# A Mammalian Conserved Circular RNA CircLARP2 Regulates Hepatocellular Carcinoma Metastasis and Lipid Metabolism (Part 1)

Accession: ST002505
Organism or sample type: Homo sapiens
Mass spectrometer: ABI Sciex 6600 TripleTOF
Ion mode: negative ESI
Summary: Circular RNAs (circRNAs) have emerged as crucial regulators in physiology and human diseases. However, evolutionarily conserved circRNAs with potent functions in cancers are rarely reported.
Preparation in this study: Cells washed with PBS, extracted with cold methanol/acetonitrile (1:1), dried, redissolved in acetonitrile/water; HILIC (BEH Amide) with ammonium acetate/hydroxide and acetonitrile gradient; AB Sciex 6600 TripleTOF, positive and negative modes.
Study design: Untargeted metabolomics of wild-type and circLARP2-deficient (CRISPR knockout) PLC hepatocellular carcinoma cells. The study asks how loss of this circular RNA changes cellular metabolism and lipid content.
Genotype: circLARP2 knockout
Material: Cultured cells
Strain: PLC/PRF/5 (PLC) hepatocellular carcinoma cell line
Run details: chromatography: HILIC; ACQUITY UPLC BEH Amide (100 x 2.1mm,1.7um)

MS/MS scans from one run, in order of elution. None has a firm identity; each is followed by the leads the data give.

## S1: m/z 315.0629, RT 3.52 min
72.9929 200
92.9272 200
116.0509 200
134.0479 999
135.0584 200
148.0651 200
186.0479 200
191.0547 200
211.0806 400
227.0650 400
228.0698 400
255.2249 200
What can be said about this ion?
By mass alone: 116.0509 C8H6N-, 72.9929 C2HO3-.

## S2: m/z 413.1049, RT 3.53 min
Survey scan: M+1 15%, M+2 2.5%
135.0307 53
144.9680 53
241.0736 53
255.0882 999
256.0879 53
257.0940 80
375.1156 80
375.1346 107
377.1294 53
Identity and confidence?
[M+Cl]- of C17H20N4O6; best candidate, uncertain: Riboflavin, Cc1cc2nc3c(=O)[nH]c(=O)nc-3n(CC(O)C(O)C(O)CO)c2cc1C. Likely class: Pteridines and derivatives. What was isolated is the M+2 isotope of that ion.

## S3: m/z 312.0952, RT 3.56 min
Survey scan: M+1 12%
41.9987 67 CNO-
66.0111 134 C4H2O-•
123.0281 134
135.0291 201 C4H7O5-
136.0384 67
148.0003 134
164.0385 134
165.0280 134
166.0386 134 C7H6N2O3-•
174.0211 134
178.0329 336
180.0503 387 C5H10NO6-
190.0269 134
207.0378 336 C4H7N4O6-
222.0623 999 C8H8N5O3- (loss of C3H6O3)
231.0590 134 C6H9N5O5-•
269.0976 134
293.0645 134
Identity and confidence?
Ion C11H14N5O6-, likely [M-H]- of C11H15N5O6; structure open. A better scan would help confirm this.
Possible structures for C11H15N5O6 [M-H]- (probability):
  12% COc1nc2c(=O)[nH]c(N)nc2n1C1OC(CO)C(O)C1O
  7% Cn1c(=O)n(C2OC(CO)C(O)C2O)c2nc(N)[nH]c(=O)c21
  81% none of these

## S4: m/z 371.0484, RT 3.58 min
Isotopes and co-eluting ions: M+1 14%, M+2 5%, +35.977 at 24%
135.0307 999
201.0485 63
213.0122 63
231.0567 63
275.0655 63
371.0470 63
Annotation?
Ranked ion formulas (unconfirmed): C13H15N4O5S2- 0.38.

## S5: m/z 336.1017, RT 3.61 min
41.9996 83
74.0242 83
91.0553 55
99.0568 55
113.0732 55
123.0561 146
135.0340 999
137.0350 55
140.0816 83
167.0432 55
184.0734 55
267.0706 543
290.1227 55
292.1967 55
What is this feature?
By mass alone: 99.0568 C4H7N2O-, 91.0553 C7H7-, 74.0242 C2H4NO2-.

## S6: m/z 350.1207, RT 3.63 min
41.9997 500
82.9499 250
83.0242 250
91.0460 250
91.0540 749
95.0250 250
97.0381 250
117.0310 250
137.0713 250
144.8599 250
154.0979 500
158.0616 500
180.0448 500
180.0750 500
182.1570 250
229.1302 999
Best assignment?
Ranked ion formulas (unconfirmed): C12H20N3O9- 0.13. By mass alone: 154.0979 C7H12N3O-, 95.0250 C4H3N2O-, 83.0242 C3H3N2O-.

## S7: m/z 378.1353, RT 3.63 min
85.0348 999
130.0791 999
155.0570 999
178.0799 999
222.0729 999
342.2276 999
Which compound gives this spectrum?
Ion formula probably C22H20NO5-. A better scan would help confirm this. Some main peaks are unassigned, so the spectrum may be mixed. The spectrum may be mixed.

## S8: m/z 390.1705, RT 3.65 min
46.9974 333
100.0045 333 C3H2NO3-
123.0531 333
127.0361 333
130.0919 666
179.0770 333 C10H13NS-•
226.1452 333 C12H20NO3-
227.1373 666
274.1554 999 C15H20N3O2-
360.1505 666
Identity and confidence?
Ion formula probably C16H28N3O6S-. This ion alone may not settle the call.
